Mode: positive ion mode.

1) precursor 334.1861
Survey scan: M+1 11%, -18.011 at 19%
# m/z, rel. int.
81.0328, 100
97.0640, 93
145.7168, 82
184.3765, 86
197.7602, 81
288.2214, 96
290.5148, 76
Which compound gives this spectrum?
Ion formula probably C15H28NO7+. This scan alone may not settle the call. Much of the strong signal is not assigned to this ion. RT 19.4 min. Collision energy 30.

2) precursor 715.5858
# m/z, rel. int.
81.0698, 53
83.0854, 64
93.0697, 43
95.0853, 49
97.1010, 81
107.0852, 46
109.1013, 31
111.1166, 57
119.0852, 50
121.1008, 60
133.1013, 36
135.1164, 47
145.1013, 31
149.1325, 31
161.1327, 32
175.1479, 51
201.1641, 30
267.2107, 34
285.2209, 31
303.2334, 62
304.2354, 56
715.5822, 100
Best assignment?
Ion formula probably C43H80NaO6+. The spectrum may be mixed. RT 19.4 min. Collision energy 30.
Peaks: 715.5822 C43H80NaO6+ precursor; 285.2209 C20H29O+; 267.2107 C20H27+; 201.1641 C15H21+; 175.1479 C13H19+; 161.1327 C12H17+; 149.1325 C11H17+; 145.1013 C11H13+; 135.1164 C10H15+; 133.1013 C10H13+; 121.1008 C9H13+; 119.0852 C9H11+; 111.1166 C8H15+; 109.1013 C8H13+; 107.0852 C8H11+; 97.1010 C7H13+; 95.0853 C7H11+; 93.0697 C7H9+; 83.0854 C6H11+; 81.0698 C6H9+

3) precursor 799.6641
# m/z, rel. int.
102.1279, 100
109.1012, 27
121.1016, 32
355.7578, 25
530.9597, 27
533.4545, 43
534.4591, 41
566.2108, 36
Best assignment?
The ion is C50H88NO6+. Class: Glycerolipids. The selected precursor is its M+1 isotope peak. The spectrum may be mixed. RT 19.4 min. Collision energy 30.

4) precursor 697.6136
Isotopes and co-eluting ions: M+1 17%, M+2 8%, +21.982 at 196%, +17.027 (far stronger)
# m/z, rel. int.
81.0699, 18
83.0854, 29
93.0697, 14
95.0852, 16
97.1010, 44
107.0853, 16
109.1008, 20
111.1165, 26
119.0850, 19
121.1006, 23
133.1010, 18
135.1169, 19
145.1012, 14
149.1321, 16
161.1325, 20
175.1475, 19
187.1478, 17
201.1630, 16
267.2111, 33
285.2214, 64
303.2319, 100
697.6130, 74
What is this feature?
Ion formula probably C46H81O4+. This ion alone may not settle the call. RT 19.4 min. Collision energy 30.
Peaks: 697.6130 C46H81O4+ precursor; 303.2319 C20H31O2+; 285.2214 C20H29O+; 267.2111 C20H27+; 201.1630 C15H21+; 187.1478 C14H19+; 175.1475 C13H19+; 161.1325 C12H17+; 149.1321 C11H17+; 145.1012 C11H13+; 135.1169 C10H15+; 133.1010 C10H13+; 121.1006 C9H13+; 119.0850 C9H11+; 111.1165 C8H15+; 109.1008 C8H13+; 107.0853 C8H11+; 97.1010 C7H13+; 95.0852 C7H11+; 93.0697 C7H9+; 83.0854 C6H11+; 81.0699 C6H9+

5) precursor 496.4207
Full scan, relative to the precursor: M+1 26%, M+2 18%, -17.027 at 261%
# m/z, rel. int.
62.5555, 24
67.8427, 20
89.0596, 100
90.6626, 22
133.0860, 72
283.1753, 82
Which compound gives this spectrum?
Likely formula C26H54O7 ([M+NH4]+, ion C26H58NO7+). Class: Organooxygen compounds. RT 19.4 min. Collision energy 30.
Candidates for C26H54O7 [M+NH4]+, with the chance of each: 30% 3,6,9,12,15,18-Hexaoxadotriacontan-1-ol, CCCCCCCCCCCCCCOCCOCCOCCOCCOCCOCCO; 7% CCCCCCCCCCCCC(C)OCCOCCOCCOCCOCCOCCO (in silico); 63% something else
Peaks: 283.1753 C12H27O7+

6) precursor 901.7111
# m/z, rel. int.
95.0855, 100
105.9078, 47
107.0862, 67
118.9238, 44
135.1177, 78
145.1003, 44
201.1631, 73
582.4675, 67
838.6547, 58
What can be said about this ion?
The ion is C58H94NO6+. Class: Glycerolipids. The selected precursor is its M+1 isotope peak. The spectrum may be mixed. RT 19.4 min. Collision energy 30.

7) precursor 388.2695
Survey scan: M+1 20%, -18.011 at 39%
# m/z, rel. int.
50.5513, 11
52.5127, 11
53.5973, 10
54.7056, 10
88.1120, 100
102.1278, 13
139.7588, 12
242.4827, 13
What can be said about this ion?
Ion formula probably C20H38NO6+. This scan alone may not settle the call. RT 19.4 min. Collision energy 30.
Candidates for C20H34O6 [M+NH4]+, with the chance of each: 10% TXB2, CCCCCC(O)C=CC1OC(O)CC(O)C1CC=CCCCC(=O)O; 90% something else
Peaks: 102.1278 C6H16N+; 88.1120 C5H14N+

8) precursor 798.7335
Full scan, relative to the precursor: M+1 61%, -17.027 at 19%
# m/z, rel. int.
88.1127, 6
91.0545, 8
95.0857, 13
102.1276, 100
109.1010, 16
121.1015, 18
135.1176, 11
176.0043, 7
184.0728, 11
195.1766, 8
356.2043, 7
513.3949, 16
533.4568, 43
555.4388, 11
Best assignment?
By mass alone: 109.1010 C8H13+, 102.1276 C6H16N+, 95.0857 C7H11+, 91.0545 C7H7+. RT 19.4 min. Collision energy 30.

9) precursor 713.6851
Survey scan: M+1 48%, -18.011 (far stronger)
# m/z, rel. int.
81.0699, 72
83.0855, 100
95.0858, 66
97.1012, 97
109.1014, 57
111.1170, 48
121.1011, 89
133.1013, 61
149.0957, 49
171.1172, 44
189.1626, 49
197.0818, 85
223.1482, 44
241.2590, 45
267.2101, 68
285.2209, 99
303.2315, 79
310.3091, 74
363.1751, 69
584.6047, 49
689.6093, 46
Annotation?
Ion formula probably C44H90NO5+. The selected precursor is its M+1 isotope peak. RT 19.4 min. Collision energy 30.

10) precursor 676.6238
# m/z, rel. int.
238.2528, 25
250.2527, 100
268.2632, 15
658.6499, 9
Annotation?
Tentatively the lipid Cer 43:3;O3 (C43H81NO4, [M+H]+). The spectrum may be mixed. RT 19.4 min. Collision energy 30.
Peaks: 268.2632 C17H34NO+; 250.2527 C17H32N+; 238.2528 C16H32N+

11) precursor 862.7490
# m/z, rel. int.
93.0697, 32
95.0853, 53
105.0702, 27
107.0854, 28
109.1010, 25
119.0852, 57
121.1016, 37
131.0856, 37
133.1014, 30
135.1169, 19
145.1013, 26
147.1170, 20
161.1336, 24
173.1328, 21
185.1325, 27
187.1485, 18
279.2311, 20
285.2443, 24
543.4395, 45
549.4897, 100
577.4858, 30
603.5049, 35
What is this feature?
The ion is C53H100NO7+. Class: Glycerolipids. The spectrum may be mixed. RT 19.4 min. Collision energy 30.
Peaks: 285.2443 C20H31N+•; 279.2311 C18H31O2+; 187.1485 C14H19+; 185.1325 C14H17+; 173.1328 C13H17+; 147.1170 C11H15+; 145.1013 C11H13+; 135.1169 C10H15+; 133.1014 C10H13+; 131.0856 C10H11+; 121.1016 C9H13+; 119.0852 C9H11+; 109.1010 C8H13+; 107.0854 C8H11+; 105.0702 C8H9+; 95.0853 C7H11+; 93.0697 C7H9+

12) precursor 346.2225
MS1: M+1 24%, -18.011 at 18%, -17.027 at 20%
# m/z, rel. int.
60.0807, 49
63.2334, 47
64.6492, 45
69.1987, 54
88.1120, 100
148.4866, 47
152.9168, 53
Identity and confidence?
Ion formula probably C17H32NO6+. This scan alone may not settle the call. Much of the strong signal is not assigned to this ion. RT 19.4 min. Collision energy 30.

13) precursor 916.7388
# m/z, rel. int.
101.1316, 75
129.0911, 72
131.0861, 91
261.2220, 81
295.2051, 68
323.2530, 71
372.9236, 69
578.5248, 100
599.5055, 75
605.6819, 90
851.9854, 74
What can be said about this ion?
Ion formula probably C59H98NO6+. The spectrum may be mixed. RT 19.4 min. Collision energy 30.
Peaks: 599.5055 C42H65NO+•; 295.2051 C21H27O+; 131.0861 C10H11+; 129.0911 C7H13O2+; 101.1316 C7H17+

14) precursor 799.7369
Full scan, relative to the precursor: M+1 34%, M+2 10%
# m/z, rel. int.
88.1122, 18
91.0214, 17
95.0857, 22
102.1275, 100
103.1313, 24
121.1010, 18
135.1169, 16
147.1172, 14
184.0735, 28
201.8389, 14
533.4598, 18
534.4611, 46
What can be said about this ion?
By mass alone: 135.1169 C10H15+, 121.1010 C9H13+, 102.1275 C6H16N+, 95.0857 C7H11+, 88.1122 C5H14N+. RT 19.4 min. Collision energy 30.

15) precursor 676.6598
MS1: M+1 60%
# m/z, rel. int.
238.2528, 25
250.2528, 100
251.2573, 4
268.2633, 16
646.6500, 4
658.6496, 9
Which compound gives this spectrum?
Tentatively the lipid Cer 44:2;O2 (C44H85NO3, [M+H]+). RT 19.4 min. Collision energy 30.
Peaks: 658.6496 C44H84NO2+ (loss of H2O); 646.6500 C43H84NO2+ (loss of CH2O); 268.2633 C17H34NO+; 250.2528 C17H32N+; 238.2528 C16H32N+

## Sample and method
Acquired on: Thermo Orbitrap ID-X Tribrid
Sample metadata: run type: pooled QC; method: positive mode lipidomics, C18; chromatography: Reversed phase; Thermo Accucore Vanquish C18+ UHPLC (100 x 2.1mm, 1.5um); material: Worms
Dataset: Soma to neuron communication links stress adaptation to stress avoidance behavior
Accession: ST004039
